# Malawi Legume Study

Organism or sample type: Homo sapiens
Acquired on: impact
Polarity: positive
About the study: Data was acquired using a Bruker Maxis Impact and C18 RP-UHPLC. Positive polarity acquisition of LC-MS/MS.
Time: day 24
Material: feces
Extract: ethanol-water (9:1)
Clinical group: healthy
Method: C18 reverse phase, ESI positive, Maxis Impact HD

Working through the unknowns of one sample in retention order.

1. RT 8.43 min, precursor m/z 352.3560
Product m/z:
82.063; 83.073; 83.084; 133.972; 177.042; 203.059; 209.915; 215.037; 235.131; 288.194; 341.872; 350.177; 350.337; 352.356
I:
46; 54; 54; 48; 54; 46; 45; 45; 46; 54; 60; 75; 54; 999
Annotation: Tentative composition C23H46NO+. This scan alone may not settle the call.

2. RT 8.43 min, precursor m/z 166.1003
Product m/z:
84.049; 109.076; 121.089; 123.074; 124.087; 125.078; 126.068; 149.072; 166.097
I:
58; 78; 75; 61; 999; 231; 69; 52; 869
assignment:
-; C6H9N2+ (loss of C2H3NO); -; -; C6H10N3+ (loss of C2H2O); -; -; C8H9N2O+ (loss of NH3); C8H12N3O+ precursor
Annotation: Ion C8H12N3O+, likely [M+H]+ of C8H11N3O; structure open. (p = 0.78).
Possible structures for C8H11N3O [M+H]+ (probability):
- CC(=O)Nc1ccc(C)c(N)n1 (in silico) 0.08
- N-(2,4-diaminophenyl)acetamide, CC(=O)Nc1ccc(N)cc1N 0.08
- CC(=O)Nc1nc(N)ccc1C (in silico) 0.04
- CC(=O)Nc1cc(C)cc(N)n1 (in silico) 0.04
- none of these 0.76

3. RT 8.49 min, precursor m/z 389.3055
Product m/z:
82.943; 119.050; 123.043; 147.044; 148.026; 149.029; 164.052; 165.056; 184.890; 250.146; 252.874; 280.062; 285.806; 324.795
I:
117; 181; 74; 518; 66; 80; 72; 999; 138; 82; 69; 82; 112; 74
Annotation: Tentative composition C25H41O3+. This scan alone may not settle the call. Some main peaks are unassigned, so the spectrum may be mixed.

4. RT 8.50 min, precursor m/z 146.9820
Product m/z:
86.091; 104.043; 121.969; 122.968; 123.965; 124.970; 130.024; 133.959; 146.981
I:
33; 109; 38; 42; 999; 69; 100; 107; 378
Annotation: Reads as inorganic or metal-containing ion. (p = 0.80)

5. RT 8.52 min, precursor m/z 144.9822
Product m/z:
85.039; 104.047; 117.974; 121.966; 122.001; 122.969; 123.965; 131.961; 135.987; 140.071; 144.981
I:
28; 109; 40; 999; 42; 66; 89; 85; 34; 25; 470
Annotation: Reads as inorganic or metal-containing ion. (p = 0.80)

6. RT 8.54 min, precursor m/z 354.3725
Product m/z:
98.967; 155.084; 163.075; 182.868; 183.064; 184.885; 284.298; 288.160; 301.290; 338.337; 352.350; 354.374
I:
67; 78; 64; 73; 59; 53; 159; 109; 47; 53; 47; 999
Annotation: Tentative composition C23H48NO+. This scan alone may not settle the call.

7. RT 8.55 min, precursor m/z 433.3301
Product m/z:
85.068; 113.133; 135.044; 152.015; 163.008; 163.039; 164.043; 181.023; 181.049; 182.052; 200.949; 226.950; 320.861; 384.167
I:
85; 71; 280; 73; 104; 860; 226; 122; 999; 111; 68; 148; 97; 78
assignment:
-; C8H17+; C8H7O2+; -; -; C9H7O3+; -; -; C9H9O4+; -; -; -; -; -
Annotation: Ion C27H45O4+, likely [M+H]+ of C27H44O4; structure open. This scan alone may not settle the call. (p = 0.82).
Possible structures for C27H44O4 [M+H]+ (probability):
- octadecyl (E)-3-(3,4-dihydroxyphenyl)prop-2-enoate, CCCCCCCCCCCCCCCCCCOC(=O)C=Cc1ccc(O)c(O)c1 0.18
- 6-methylheptadecyl 3-(3,4-dihydroxyphenyl)prop-2-enoate, CCCCCCCCCCCC(C)CCCCCOC(=O)C=Cc1ccc(O)c(O)c1 0.04
- none of these 0.78

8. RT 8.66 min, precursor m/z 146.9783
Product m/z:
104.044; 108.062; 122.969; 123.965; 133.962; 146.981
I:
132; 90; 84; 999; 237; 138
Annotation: Reads as inorganic or metal-containing ion. This scan alone may not settle the call. (p = 0.66)

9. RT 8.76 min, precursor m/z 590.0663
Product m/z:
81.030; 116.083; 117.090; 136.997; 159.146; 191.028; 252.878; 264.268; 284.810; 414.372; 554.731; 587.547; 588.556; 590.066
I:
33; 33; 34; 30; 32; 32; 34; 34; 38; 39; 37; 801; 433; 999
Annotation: Reads as inorganic or metal-containing ion. This scan alone may not settle the call. (p = 0.78)

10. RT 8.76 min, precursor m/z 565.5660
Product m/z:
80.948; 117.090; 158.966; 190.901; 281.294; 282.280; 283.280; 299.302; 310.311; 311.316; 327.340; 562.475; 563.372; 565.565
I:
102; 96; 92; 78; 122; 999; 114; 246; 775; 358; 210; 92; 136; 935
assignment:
-; C6H13O2+; -; -; C18H37N2+; C18H36NO+; -; -; C20H40NO+; -; -; -; -; C36H73N2O2+ precursor
Annotation: Tentative composition C36H73N2O2+. (p = 0.61).
Possible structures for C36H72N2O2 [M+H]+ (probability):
- N-[2-(hexadecanoylamino)ethyl]octadecanamide, CCCCCCCCCCCCCCCCCC(=O)NCCNC(=O)CCCCCCCCCCCCCCC 0.22
- N-[4-(hexadecanoylamino)butyl]hexadecanamide, CCCCCCCCCCCCCCCC(=O)NCCCCNC(=O)CCCCCCCCCCCCCCC 0.13
- none of these 0.65

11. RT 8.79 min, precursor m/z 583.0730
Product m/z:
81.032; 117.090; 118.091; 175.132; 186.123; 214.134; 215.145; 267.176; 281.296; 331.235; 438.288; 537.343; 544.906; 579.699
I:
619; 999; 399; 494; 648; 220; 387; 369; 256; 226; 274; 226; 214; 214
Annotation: Reads as inorganic or metal-containing ion. This scan alone may not settle the call. (p = 0.76)

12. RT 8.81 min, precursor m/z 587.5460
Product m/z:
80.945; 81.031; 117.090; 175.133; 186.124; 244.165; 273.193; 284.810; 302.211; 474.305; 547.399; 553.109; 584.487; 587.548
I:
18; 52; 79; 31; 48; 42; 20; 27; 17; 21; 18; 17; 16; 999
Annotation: Tentative composition C36H72N2NaO2+. Another ion of the same compound would help confirm this.

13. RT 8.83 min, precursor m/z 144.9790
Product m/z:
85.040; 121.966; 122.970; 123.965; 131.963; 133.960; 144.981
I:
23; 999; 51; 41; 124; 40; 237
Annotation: Reads as inorganic or metal-containing ion. (p = 0.80)

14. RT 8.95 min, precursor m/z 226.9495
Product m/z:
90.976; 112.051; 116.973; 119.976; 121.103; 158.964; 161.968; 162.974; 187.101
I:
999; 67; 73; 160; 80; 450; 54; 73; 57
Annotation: Reads as salt cluster ion (C3HO4F3Na3+). This scan alone may not settle the call. (p = 0.86)

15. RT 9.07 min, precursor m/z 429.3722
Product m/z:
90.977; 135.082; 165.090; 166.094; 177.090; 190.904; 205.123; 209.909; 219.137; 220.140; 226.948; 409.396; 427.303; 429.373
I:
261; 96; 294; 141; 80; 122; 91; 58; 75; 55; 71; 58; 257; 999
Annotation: Tentative composition C29H49O2+.

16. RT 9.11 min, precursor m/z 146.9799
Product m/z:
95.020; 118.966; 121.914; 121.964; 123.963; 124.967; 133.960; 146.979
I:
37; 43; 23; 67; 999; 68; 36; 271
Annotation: Reads as inorganic or metal-containing ion. (p = 0.80)

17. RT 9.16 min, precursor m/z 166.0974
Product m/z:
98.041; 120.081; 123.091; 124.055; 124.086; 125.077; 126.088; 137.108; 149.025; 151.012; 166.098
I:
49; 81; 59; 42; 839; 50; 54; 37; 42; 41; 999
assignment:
-; -; C7H11N2+ (loss of HNCO); -; C6H10N3+ (loss of C2H2O); -; -; -; -; -; C8H12N3O+ precursor
Annotation: Ion C8H12N3O+, likely [M+H]+ of C8H11N3O; structure open. This scan alone may not settle the call. (p = 0.72)

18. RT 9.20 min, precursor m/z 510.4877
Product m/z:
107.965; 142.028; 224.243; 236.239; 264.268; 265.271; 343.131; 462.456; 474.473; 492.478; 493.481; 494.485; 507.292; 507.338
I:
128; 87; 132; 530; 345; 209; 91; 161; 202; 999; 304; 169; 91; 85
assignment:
-; -; -; C16H30N+; C18H34N+; -; -; -; -; C32H62NO2+ (loss of H2O); -; -; -; -
Annotation: Ion C32H64NO3+, likely [M+H]+ of C32H63NO3; structure open. (p = 0.80)

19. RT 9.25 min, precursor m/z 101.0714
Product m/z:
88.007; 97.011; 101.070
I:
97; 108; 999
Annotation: Ion C4H9N2O+, likely [M+H]+ of C4H8N2O; structure open.

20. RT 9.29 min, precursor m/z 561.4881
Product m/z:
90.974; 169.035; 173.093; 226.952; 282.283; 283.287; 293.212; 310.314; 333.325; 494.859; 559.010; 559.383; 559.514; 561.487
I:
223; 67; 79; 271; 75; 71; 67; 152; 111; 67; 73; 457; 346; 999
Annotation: Tentative composition C34H66NaO4+. Another ion of the same compound would help confirm this.

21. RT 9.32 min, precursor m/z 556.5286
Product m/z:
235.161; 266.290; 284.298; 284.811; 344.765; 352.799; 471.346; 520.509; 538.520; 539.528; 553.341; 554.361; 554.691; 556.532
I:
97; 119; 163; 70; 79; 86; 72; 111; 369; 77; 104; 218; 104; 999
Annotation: Tentative composition C34H70NO4+.

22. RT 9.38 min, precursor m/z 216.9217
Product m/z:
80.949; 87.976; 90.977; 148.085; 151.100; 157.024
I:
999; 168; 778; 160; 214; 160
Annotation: Reads as inorganic or metal-containing ion. (p = 0.80)

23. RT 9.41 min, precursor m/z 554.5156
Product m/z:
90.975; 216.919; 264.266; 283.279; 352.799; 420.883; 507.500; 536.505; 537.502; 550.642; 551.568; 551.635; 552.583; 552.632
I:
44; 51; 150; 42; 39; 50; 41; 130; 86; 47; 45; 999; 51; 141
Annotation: Tentative composition C34H68NO4+. Some main peaks are unassigned, so the spectrum may be mixed.

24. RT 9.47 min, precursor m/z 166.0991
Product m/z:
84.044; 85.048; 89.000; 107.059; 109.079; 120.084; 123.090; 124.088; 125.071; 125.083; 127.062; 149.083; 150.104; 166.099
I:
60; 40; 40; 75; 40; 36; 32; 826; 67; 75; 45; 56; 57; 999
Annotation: Ion C8H12N3O+, likely [M+H]+ of C8H11N3O; structure open.

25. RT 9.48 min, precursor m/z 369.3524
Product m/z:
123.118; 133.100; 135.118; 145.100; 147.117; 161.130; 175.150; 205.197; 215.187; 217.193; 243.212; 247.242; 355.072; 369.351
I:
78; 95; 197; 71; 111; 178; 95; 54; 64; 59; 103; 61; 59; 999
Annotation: Composition C27H45+; not identified further.

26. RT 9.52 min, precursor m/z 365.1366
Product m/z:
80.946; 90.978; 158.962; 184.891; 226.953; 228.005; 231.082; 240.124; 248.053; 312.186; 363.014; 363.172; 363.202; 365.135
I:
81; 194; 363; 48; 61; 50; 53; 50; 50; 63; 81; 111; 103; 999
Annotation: Tentative composition C20H22NaO5+. This scan alone may not settle the call.

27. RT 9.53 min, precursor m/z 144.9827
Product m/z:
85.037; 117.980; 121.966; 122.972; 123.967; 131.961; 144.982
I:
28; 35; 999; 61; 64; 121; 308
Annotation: Reads as inorganic or metal-containing ion. (p = 0.80)

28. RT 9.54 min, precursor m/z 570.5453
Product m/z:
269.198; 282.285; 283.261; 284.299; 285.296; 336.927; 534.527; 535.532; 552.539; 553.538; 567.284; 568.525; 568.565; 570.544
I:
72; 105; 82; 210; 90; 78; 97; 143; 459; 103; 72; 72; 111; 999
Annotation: Tentative composition C35H72NO4+.

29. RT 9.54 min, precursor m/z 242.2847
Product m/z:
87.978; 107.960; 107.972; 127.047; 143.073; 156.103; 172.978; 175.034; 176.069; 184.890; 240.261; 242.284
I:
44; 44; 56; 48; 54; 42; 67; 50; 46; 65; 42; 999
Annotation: Tentative composition C16H36N+.
